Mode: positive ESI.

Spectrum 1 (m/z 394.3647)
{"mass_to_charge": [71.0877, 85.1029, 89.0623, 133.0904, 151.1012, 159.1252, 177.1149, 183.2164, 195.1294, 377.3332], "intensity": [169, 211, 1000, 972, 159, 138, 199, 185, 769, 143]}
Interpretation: Small ions: 85.1029 C6H13+, 71.0877 C5H11+. Elutes at 454 s.

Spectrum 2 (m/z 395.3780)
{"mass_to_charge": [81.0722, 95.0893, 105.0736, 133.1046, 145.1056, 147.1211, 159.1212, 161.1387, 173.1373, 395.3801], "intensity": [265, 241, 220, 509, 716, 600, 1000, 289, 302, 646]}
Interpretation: Small ions: 81.0722 C6H9+. Elutes at 467 s.

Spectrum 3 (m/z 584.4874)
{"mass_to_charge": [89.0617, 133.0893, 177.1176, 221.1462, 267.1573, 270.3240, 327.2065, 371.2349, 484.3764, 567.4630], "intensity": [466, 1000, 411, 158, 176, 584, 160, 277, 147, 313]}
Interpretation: Losses from the precursor: NH3 to 567.4630. Small ions: 89.0617 C4H9O2+. Often a marker: 89.0617 (polyethylene glycol unit); isomers are possible. Elutes at 470 s.

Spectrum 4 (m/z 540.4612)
{"mass_to_charge": [85.1028, 89.0617, 117.0950, 133.0897, 134.0918, 177.1166, 327.2177, 337.1162], "intensity": [165, 456, 122, 1000, 126, 223, 146, 173], "label": ["C6H13+", "", "", "", "", "", "C18H31O5+", ""]}
Interpretation: Ion formula probably C32H62NO5+. This scan alone may not settle the call. Estimated probability 0.67. Elutes at 471 s.

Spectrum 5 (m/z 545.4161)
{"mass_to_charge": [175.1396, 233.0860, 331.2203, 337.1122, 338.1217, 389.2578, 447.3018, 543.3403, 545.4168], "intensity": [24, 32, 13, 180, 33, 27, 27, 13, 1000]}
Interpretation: Ion formula probably C32H58NaO5+. Another ion of the same compound would help confirm this. Elutes at 474 s.

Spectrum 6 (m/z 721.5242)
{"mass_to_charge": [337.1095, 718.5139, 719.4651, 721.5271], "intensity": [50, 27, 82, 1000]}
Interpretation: Ion formula probably C40H74NaO9+. Another ion of the same compound would help confirm this. Elutes at 481 s.

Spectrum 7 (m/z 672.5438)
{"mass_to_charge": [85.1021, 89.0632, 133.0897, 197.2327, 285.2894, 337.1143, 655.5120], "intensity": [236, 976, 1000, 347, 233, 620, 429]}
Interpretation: Ion formula probably C38H74NO8+. This scan alone may not settle the call. Elutes at 482 s.

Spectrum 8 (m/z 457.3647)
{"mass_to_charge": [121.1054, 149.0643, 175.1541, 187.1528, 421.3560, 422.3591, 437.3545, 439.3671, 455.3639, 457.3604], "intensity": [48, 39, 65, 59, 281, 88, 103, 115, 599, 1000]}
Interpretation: Ion formula probably C30H47O3+. What was isolated is the M+2 isotope of that ion. Elutes at 483 s.

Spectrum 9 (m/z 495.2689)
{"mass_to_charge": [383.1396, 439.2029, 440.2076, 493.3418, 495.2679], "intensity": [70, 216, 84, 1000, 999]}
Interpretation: Composition C30H40O4P+; not identified further. This scan alone may not settle the call. Elutes at 483 s.

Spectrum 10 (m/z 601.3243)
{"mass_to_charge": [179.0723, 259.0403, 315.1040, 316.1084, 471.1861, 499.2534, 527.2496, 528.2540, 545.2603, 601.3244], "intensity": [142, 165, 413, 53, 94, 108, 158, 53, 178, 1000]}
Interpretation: Tentative formulas, best first: C28H50NaO12+, score 0.13. Losses from the precursor: C4H8 to 545.2603. Elutes at 494 s.

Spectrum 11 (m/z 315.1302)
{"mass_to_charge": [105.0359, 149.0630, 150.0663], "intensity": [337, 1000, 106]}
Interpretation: Tentative formulas, best first: C16H19N4OS+, score 0.31. Elutes at 497 s.

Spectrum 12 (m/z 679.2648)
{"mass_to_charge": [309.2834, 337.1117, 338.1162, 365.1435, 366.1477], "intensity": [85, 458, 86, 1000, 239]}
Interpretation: Tentative formulas, best first: C33H43O15+, score 0.45. Elutes at 508 s.

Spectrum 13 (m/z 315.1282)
{"mass_to_charge": [105.0348, 149.0622, 150.0670], "intensity": [395, 1000, 104], "label": ["C7H5O+", "C9H9O2+", ""]}
Interpretation: [M+H]+ of C18H18O5; probably Diethylene glycol dibenzoate, O=C(OCCOCCOC(=O)c1ccccc1)c1ccccc1 or a near isomer. Estimated probability 0.89. Elutes at 531 s.
Ranked candidates for C18H18O5 [M+H]+: Diethylene glycol dibenzoate, O=C(OCCOCCOC(=O)c1ccccc1)c1ccccc1 (0.45) | other (0.55)

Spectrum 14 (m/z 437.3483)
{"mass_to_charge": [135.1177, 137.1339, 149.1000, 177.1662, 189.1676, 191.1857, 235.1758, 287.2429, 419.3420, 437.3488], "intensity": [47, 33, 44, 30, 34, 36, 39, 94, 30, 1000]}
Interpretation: Composition C30H45O2+; not identified further. This scan alone may not settle the call. Elutes at 535 s.

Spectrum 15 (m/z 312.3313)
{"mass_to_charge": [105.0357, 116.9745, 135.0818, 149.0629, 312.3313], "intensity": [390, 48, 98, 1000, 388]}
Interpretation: Composition C20H42NO+; not identified further. This scan alone may not settle the call. Some main peaks are unassigned, so the spectrum may be mixed. Elutes at 535 s.

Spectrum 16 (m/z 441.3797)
{"mass_to_charge": [109.1031, 121.1030, 135.1194, 149.0992, 177.1660, 189.1673, 233.1935, 235.1726, 287.2412, 441.3795], "intensity": [38, 32, 46, 59, 39, 49, 46, 51, 119, 1000], "label": ["C8H13+", "C9H13+", "C10H15+", "", "C13H21+", "", "C16H25O+", "C15H23O2+", "C20H31O+", "precursor"]}
Interpretation: Likely 11-oxo-alpha-amyrin, CC1CCC2(C)CCC3(C)C(=CC(=O)C4C5(C)CCC(O)C(C)(C)C5CCC43C)C2C1C (C30H48O2, [M+H]+). Likely class: Prenol lipids. Estimated probability 0.72. Elutes at 536 s.
Ranked candidates for C30H48O2 [M+H]+: 11-oxo-alpha-amyrin, CC1CCC2(C)CCC3(C)C(=CC(=O)C4C5(C)CCC(O)C(C)(C)C5CCC43C)C2C1C (0.72) | 11-oxo-beta-amyrin, CC1(C)CCC2(C)CCC3(C)C(=CC(=O)C4C5(C)CCC(O)C(C)(C)C5CCC43C)C2C1 (0.16) | other (0.12)

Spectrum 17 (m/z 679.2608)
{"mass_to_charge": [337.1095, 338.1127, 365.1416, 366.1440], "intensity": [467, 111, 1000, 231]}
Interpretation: Tentative formulas, best first: C33H43O15+, score 0.38; C40H39O10+, score 0.09. Elutes at 541 s.

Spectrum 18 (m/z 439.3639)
{"mass_to_charge": [109.1047, 135.1168, 137.1306, 147.1199, 149.0993, 173.1387, 175.1505, 287.2408, 301.2179, 439.3649], "intensity": [61, 45, 44, 61, 53, 42, 43, 51, 88, 1000], "label": ["", "C10H15+", "", "", "", "", "C13H19+", "C20H31O+", "C20H29O2+", "precursor"]}
Interpretation: Ion formula probably C30H47O2+. Estimated probability 0.56. Elutes at 547 s.

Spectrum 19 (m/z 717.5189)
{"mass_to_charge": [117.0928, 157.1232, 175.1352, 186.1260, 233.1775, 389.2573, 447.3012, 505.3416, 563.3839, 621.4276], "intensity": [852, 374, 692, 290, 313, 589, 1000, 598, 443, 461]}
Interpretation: Tentative formulas, best first: C39H73O11+, score 0.13. Elutes at 553 s.

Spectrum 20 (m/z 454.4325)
{"mass_to_charge": [121.1023, 138.1297, 166.1248, 184.1358, 268.3055, 270.3203, 271.3246, 408.4242, 409.4307, 436.4202], "intensity": [120, 490, 208, 658, 210, 1000, 214, 282, 108, 248], "label": ["C9H13+", "C9H16N+", "C10H16NO+", "C10H18NO2+", "", "C18H40N+", "", "C27H54NO+", "", "C28H54NO2+"]}
Interpretation: [M+H]+ of C28H55NO3; a weak lead is 10-(octadecylamino)-10-oxodecanoic acid, CCCCCCCCCCCCCCCCCCNC(=O)CCCCCCCCC(=O)O or something close to it. Likely class: Fatty Acyls. Estimated probability 0.68. Elutes at 553 s.
Ranked candidates for C28H55NO3 [M+H]+: 10-(octadecylamino)-10-oxodecanoic acid, CCCCCCCCCCCCCCCCCCNC(=O)CCCCCCCCC(=O)O (0.68) | other (0.32)

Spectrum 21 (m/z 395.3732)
{"mass_to_charge": [81.0714, 95.0870, 105.0708, 131.0860, 133.1030, 145.1030, 147.1191, 159.1192, 161.1352, 395.3736], "intensity": [240, 241, 221, 231, 394, 1000, 493, 782, 218, 697], "label": ["C6H9+", "C7H11+", "C8H9+", "C10H11+", "C10H13+", "C11H13+", "C11H15+", "C12H15+", "C12H17+", "precursor"]}
Interpretation: C29H47+; most likely C29H50O2 as [M+H-2H2O]+. No structure assigned. Likely class: Steroids and steroid derivatives. Estimated probability 0.90. Elutes at 555 s.

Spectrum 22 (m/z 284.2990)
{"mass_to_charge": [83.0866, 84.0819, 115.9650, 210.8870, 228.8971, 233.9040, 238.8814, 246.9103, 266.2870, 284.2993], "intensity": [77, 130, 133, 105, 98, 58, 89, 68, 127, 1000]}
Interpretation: Ion formula probably C18H38NO+. Elutes at 560 s.

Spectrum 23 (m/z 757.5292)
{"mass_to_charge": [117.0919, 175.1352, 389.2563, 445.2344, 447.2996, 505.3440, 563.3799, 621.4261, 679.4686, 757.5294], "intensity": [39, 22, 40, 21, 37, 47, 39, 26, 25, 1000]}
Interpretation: Ion formula probably C42H75N2NaO6P+. Another ion of the same compound would help confirm this. Elutes at 564 s.

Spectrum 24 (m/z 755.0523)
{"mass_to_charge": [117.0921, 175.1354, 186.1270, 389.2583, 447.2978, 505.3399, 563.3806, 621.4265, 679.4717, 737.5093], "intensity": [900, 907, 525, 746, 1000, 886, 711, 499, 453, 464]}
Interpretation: Unknown. Elutes at 564 s.

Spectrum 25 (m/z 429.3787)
{"mass_to_charge": [95.0869, 135.1199, 157.1038, 159.1197, 175.1143, 229.1624, 393.3597, 411.3687, 412.3679, 429.3791], "intensity": [104, 45, 65, 67, 119, 53, 111, 225, 51, 1000], "label": ["C7H11+", "", "C12H13+", "", "C12H15O+", "C16H21O+", "", "C29H47O+", "", "precursor"]}
Interpretation: [M+H]+ of C29H48O2; a weak lead is CCC(CCC(C)C1CCC2C3C(=O)C=C4CC(O)CCC4(C)C3CCC12C)C(C)C or something close to it. Likely class: Steroids and steroid derivatives. Estimated probability 0.51. Elutes at 566 s.
Ranked candidates for C29H48O2 [M+H]+: CCC(CCC(C)C1CCC2C3C(=O)C=C4CC(O)CCC4(C)C3CCC12C)C(C)C (0.35) | CCC(CCC(C)C1CCC2C3C(C=O)=C4CC(O)CCC4(C)C3CCC12C)C(C)C (0.07) | Stigmastane-3,6-dione, CCC(CCC(C)C1CCC2C3CC(=O)C4CC(=O)CCC4(C)C3CCC12C)C(C)C (0.05) | other (0.53)

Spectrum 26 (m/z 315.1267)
{"mass_to_charge": [105.0351, 106.0390, 149.0346, 149.0615, 150.0646], "intensity": [393, 63, 42, 1000, 109], "label": ["C7H5O+", "", "", "C9H9O2+", ""]}
Interpretation: [M+H]+ of C18H18O5; probably Diethylene glycol dibenzoate, O=C(OCCOCCOC(=O)c1ccccc1)c1ccccc1 or a near isomer. Estimated probability 0.89. Elutes at 575 s.
Ranked candidates for C18H18O5 [M+H]+: Diethylene glycol dibenzoate, O=C(OCCOCCOC(=O)c1ccccc1)c1ccccc1 (0.45) | other (0.55)

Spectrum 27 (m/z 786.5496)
{"mass_to_charge": [117.0922, 175.1343, 186.1264, 389.2543, 447.2970, 505.3402, 563.3813, 621.4241, 679.4665, 786.5514], "intensity": [32, 22, 23, 36, 51, 46, 39, 28, 33, 1000], "label": ["C6H13O2+", "C9H19O3+", "C11H17NNa+", "", "", "", "", "", "", "precursor"]}
Interpretation: Ion formula probably C44H78NNaO7P+. Another ion of the same compound would help confirm this. Estimated probability 0.76. Elutes at 579 s.

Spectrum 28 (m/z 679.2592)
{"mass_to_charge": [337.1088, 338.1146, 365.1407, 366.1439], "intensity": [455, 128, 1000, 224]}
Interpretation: Tentative formulas, best first: C40H39O10+, score 0.17. Elutes at 579 s.

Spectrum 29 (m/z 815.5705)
{"mass_to_charge": [117.0918, 186.1280, 389.2575, 447.2978, 505.3391, 563.3828, 621.4261, 679.4659, 737.5073, 815.5694], "intensity": [39, 25, 44, 55, 58, 43, 45, 30, 29, 1000], "label": ["C6H13O2+", "", "", "", "C28H51NaO4P+", "", "", "", "C40H75NaO8P+", "precursor"]}
Interpretation: Ion formula probably C46H81NaO8P+. Another ion of the same compound would help confirm this. Estimated probability 0.72. Elutes at 590 s.

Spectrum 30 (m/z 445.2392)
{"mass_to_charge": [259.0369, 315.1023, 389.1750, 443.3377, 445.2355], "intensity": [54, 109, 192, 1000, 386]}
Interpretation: Ion formula probably C20H39NaO7P+. This scan alone may not settle the call. Some main peaks are unassigned, so the spectrum may be mixed. Elutes at 591 s.

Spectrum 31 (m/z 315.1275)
{"mass_to_charge": [105.0348, 149.0608, 150.0630], "intensity": [440, 1000, 128], "label": ["C7H5O+", "C9H9O2+", ""]}
Interpretation: [M+H]+ of C18H18O5; probably Diethylene glycol dibenzoate, O=C(OCCOCCOC(=O)c1ccccc1)c1ccccc1 or a near isomer. Estimated probability 0.89. Elutes at 597 s.
Ranked candidates for C18H18O5 [M+H]+: Diethylene glycol dibenzoate, O=C(OCCOCCOC(=O)c1ccccc1)c1ccccc1 (0.45) | other (0.55)

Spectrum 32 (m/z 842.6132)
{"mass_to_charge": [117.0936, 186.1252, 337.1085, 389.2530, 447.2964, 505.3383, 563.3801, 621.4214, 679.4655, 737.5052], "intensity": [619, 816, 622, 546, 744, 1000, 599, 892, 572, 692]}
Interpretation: Small ions: 117.0936 C6H13O2+. Elutes at 605 s.

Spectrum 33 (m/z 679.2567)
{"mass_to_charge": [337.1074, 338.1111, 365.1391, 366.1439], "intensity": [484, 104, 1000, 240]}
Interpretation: Tentative formulas, best first: C40H39O10+, score 0.16. Elutes at 611 s.

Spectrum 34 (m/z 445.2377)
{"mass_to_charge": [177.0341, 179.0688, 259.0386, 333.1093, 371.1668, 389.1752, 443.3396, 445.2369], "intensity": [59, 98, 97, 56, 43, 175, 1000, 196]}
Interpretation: Ion formula probably C20H39NaO7P+. Some main peaks are unassigned, so the spectrum may be mixed. Elutes at 612 s.

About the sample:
Source: Homo sapiens
Instrument: maXis
Preparation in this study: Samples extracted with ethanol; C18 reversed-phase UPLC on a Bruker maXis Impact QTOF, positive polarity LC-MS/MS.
Run details: clinical group: healthy late preterm infant; material: feces; method: C18 RP-UPLC maXis Impact positive mode
Tags: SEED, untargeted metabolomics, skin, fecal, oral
